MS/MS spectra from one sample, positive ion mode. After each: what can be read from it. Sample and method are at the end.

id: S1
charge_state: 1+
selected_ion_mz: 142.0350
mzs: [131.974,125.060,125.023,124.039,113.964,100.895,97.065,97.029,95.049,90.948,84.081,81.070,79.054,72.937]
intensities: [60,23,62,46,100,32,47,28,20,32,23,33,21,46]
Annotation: No annotation. Observed at 0.3 min.

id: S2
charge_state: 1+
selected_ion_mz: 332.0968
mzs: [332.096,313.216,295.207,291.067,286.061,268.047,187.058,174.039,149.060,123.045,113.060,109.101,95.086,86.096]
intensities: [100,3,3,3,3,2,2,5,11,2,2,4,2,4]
label: ["C12H15N5NaO5+ (precursor)",null,null,null,null,null,"C6H12NaO5+","C5H5N5NaO+","C9H9O2+","C7H7O2+","C6H9O2+","C8H13+","C7H11+","C5H12N+"]
Annotation: Ion C12H15N5NaO5+, likely [M+Na]+ of C12H15N5O5; structure open. Another ion of the same compound would help confirm this. (p = 0.79). Observed at 0.6 min.

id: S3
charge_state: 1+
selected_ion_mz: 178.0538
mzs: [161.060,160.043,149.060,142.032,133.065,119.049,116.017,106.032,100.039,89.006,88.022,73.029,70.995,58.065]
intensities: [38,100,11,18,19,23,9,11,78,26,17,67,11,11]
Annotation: Mass differences fit H2O to 160.043, 2 H2O to 142.032. By mass alone: 100.039 C4H6NO2+, 73.029 C3H5O2+, 58.065 C3H8N+. Tentative formulas, best first: C6H12NO3S+ 0.47. Observed at 0.7 min.

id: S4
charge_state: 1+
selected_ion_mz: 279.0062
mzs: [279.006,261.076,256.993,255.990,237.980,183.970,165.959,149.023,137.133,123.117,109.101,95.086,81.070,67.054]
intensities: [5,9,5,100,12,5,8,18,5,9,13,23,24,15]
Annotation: By mass alone: 67.054 C5H7+. Observed at 1.0 min.

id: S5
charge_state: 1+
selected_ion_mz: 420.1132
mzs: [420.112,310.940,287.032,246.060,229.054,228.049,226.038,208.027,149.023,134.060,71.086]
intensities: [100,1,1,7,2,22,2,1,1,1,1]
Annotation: By mass alone: 71.086 C5H11+. Observed at 1.3 min.

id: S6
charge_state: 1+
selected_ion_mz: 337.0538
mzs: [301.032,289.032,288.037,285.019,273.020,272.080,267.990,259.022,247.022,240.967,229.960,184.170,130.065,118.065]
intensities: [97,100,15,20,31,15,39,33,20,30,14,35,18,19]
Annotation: Reads as metal adduct ion. (p = 0.60). Observed at 1.4 min.

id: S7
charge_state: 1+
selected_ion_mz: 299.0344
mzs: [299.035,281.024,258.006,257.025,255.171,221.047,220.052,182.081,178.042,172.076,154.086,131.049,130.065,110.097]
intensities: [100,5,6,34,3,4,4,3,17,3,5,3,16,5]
label: ["C13H13Cl2N2O2+ (precursor)","C13H11Cl2N2O+ (loss of H2O)",null,"C11H11Cl2N2O+ (loss of C2H2O)",null,"C11H10ClN2O+ (loss of C2H3ClO)","C12H11ClNO+ (loss of CH2ClNO)",null,"C10H9ClN+","C11H10NO+","C8H12NO2+","C9H7O+","C9H8N+","C7H12N+"]
Annotation: Ion C13H13Cl2N2O2+, likely [M+H]+ of C13H12Cl2N2O2; structure open. (p = 0.84). Observed at 1.5 min.

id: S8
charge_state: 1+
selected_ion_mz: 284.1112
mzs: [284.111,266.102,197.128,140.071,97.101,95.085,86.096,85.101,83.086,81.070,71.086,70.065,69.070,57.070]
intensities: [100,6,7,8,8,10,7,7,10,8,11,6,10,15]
label: ["C11H19NNaO6+ (precursor)",null,null,"C7H10NO2+","C7H13+","C7H11+","C5H12N+","C6H13+","C6H11+","C6H9+","C5H11+","C4H8N+","C5H9+","C4H9+"]
Annotation: Best ion formula, uncertain: C11H19NNaO6+. Another ion of the same compound would help confirm this. (p = 0.73). Observed at 2.4 min.

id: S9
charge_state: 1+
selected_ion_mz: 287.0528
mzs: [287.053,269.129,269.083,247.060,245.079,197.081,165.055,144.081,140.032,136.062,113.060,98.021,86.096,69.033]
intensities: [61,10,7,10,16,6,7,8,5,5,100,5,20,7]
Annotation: By mass alone: 113.060 C6H9O2+, 86.096 C5H12N+, 69.033 C4H5O+. Observed at 2.5 min.

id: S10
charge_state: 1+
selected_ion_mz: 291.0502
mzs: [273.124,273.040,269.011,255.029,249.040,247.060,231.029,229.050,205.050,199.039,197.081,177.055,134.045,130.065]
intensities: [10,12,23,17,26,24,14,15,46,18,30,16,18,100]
label: [null,"C14H9O6+ (loss of H2O)",null,null,"C12H9O6+ (loss of C2H2O)","C13H11O5+ (loss of CO2)","C12H7O5+ (loss of C2H4O2)","C13H9O4+ (loss of CH2O3)","C11H9O4+ (loss of C3H2O3)","C12H7O3+ (loss of C2H4O4)",null,"C10H9O3+",null,null]
Annotation: Best ion formula, uncertain: C14H11O7+. (p = 0.62). Observed at 2.6 min.

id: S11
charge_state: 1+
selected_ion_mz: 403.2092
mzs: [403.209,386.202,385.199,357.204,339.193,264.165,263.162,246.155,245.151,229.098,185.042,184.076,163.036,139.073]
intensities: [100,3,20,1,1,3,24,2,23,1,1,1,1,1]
label: ["C21H32NaO6+ (precursor)",null,"C21H30NaO5+ (loss of H2O)",null,null,null,"C14H24NaO3+",null,"C14H22NaO2+",null,null,null,"C7H8NaO3+",null]
Annotation: Ion C21H32NaO6+, likely [M+Na]+ of C21H32O6; structure open. (p = 0.74). Observed at 2.9 min.

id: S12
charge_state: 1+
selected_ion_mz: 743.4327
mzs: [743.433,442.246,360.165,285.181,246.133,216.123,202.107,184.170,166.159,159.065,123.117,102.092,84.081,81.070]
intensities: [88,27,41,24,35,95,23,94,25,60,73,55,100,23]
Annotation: By mass alone: 166.159 C11H20N+, 159.065 C7H11O4+, 123.117 C9H15+, 102.092 C5H12NO+, 84.081 C5H10N+, 81.070 C6H9+. Tentative formulas, best first: C37H63N2O13+ 0.21. Observed at 3.4 min.

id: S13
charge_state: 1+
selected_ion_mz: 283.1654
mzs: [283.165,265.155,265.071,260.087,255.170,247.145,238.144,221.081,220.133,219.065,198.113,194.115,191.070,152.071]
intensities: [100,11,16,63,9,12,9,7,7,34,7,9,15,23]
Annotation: Mass differences fit H2O to 265.155, CO to 255.170, 2 H2O to 247.145, CH3NO to 238.144. By mass alone: 152.071 C8H10NO2+. Observed at 3.4 min.

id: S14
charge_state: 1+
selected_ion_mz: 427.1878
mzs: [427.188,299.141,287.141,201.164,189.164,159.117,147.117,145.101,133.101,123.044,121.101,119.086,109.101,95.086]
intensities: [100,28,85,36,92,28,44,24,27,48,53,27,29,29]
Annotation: Tentative formulas, best first: C21H32O7P+ 0.82; C26H28NaO4+ 0.13. If right, neutral C21H31O7P, [M+H]+. Under C21H32O7P+: peaks explained: 299.141 C15H24O4P+, 287.141 C14H24O4P+, 201.164 C15H21+, 189.164 C14H21+, 159.117 C12H15+, 147.117 C11H15+, 145.101 C11H13+, 133.101 C10H13+, 123.044 C7H7O2+, 119.086 C9H11+, 109.101 C8H13+, 95.086 C7H11+. Observed at 3.5 min.

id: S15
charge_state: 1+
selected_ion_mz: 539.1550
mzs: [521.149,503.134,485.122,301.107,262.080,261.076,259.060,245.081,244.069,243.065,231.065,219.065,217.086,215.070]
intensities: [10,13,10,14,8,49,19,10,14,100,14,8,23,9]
label: [null,"C28H23O9+ (loss of 2 H2O)","C28H21O8+ (loss of 3 H2O)","C17H17O5+",null,"C14H13O5+","C14H11O5+","C14H13O4+",null,"C14H11O4+","C13H11O4+","C12H11O4+","C13H13O3+","C13H11O3+"]
Annotation: Ion C28H27O11+, likely [M+H]+ of C28H26O11; structure open. (p = 0.76). Observed at 3.5 min.

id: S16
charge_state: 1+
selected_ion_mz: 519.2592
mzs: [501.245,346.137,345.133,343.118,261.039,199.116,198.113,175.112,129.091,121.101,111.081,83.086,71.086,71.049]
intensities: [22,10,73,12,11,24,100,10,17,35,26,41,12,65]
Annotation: By mass alone: 129.091 C7H13O2+, 111.081 C7H11O+, 83.086 C6H11+, 71.086 C5H11+, 71.049 C4H7O+. Observed at 3.9 min.

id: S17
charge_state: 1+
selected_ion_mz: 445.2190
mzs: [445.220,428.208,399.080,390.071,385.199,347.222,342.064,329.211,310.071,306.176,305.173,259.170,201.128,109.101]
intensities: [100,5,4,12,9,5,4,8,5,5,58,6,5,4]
label: ["C23H34NaO7+ (precursor)",null,null,null,"C21H30NaO5+ (loss of C2H4O2)","C21H31O4+ (loss of C2H3NaO3)",null,"C21H29O3+",null,null,"C16H26NaO4+","C17H23O2+","C14H17O+","C8H13+"]
Annotation: Best ion formula, uncertain: C23H34NaO7+. (p = 0.59). Observed at 3.9 min.

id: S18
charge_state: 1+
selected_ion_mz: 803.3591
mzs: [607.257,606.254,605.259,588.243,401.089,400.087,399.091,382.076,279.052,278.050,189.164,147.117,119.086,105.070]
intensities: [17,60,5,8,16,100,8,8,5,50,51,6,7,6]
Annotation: By mass alone: 147.117 C11H15+, 119.086 C9H11+, 105.070 C8H9+. Observed at 3.9 min.

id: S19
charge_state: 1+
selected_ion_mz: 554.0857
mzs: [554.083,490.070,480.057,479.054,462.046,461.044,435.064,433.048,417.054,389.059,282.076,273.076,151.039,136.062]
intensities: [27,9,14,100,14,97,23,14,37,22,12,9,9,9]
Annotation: Mass differences fit C2H5NO2 to 479.054. By mass alone: 136.062 C5H6N5+. Observed at 4.3 min.

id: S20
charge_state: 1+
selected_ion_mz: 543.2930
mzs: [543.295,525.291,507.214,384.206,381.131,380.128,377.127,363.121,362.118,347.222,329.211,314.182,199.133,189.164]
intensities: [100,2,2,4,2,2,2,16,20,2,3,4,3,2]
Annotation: Best ion formula, uncertain: C29H44NaO8+. Observed at 4.5 min.

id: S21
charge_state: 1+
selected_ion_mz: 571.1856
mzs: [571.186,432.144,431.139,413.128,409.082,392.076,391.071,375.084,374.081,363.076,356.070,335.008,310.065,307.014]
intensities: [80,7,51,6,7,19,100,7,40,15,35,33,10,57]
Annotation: Tentative formulas, best first: C27H31N4O8S+ 0.15. Observed at 4.5 min.

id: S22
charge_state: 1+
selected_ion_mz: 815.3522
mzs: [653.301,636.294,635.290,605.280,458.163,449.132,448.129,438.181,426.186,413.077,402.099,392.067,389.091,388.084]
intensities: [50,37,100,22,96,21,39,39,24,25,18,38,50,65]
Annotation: Mass differences fit C6H10O5 to 653.301, C6H12O6 to 635.290. Observed at 4.9 min.

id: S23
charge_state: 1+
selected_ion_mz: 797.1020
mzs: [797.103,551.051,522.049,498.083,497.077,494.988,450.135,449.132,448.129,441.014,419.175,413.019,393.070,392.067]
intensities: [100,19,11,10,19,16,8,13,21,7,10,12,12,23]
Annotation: Not annotated. Observed at 5.1 min.

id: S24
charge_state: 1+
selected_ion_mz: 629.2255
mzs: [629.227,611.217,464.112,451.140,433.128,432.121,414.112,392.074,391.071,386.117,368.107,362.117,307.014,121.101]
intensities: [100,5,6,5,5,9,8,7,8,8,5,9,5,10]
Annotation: Tentative formulas, best first: C36H34N2NaO7+ 0.10. Observed at 5.1 min.

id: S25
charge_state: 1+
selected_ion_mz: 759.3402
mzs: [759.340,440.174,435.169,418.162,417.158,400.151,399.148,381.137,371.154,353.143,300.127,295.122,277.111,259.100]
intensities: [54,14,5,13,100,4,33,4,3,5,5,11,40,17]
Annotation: Unknown. Observed at 5.3 min.

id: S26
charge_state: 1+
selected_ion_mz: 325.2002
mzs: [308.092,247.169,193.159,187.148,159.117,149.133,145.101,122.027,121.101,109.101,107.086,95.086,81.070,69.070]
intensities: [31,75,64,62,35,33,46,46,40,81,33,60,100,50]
label: [null,"C16H23O2+ (loss of C2H6O3)","C13H21O+","C14H19+","C12H15+","C11H17+","C11H13+",null,null,"C8H13+","C8H11+","C7H11+","C6H9+","C5H9+"]
Annotation: Ion C18H29O5+, likely [M+H]+ of C18H28O5; structure open. (p = 0.85). Observed at 5.5 min.

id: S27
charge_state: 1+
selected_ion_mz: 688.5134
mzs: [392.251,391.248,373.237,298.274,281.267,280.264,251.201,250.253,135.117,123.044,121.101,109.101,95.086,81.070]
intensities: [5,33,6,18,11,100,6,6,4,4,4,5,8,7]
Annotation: By mass alone: 95.086 C7H11+, 81.070 C6H9+. Tentative formulas, best first: C41H70NO7+ 0.45. Observed at 5.8 min.

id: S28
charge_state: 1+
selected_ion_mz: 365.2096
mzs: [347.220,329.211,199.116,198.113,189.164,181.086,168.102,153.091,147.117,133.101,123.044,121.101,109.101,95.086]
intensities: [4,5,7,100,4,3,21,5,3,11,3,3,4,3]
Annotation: Best ion formula, uncertain: C22H30NaO3+. Another ion of the same compound would help confirm this. Some main peaks are unassigned, so the spectrum may be mixed. Observed at 6.1 min.

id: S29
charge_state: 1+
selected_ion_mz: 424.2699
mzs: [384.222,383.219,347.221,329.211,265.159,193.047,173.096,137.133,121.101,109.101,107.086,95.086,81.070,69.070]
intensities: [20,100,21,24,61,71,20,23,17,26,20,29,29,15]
label: [null,null,"C21H31O4+ (loss of C2H7NO2)","C21H29O3+ (loss of C2H9NO3)",null,null,"C12H13O+","C10H17+",null,"C8H13+","C8H11+","C7H11+","C6H9+","C5H9+"]
Annotation: Ion C23H38NO6+, likely [M+NH4]+ of C23H34O6; structure open. A better scan would help confirm this. (p = 0.92). Observed at 6.1 min.

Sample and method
Organism: Alternaria
Instrument: Q Exactive
Preparation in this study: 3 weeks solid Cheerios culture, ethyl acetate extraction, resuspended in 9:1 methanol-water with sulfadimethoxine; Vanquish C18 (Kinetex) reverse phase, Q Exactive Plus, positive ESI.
Material: fungal culture extract
Time: 3 weeks
Extract: ethyl acetate
Method: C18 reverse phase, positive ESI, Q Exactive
Project: Chemical and Genetic Fungal Diversity
